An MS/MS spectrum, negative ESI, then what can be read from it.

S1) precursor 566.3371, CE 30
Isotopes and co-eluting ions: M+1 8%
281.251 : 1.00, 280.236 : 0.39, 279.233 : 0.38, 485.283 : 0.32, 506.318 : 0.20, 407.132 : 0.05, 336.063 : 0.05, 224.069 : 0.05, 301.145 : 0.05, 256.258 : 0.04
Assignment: Ion formula probably C27H51NO9P-. What was isolated is the M+2 isotope of that ion. RT 188 s.

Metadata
Organism: Helicoverpa armigera
Instrument: Thermo Fusion Tribrid Orbitrap
Method: negative mode
Medium: artificial diet
Time: mid response (12-24 h)
Material: whole larvae
Treatment: artificial diet (control)
Run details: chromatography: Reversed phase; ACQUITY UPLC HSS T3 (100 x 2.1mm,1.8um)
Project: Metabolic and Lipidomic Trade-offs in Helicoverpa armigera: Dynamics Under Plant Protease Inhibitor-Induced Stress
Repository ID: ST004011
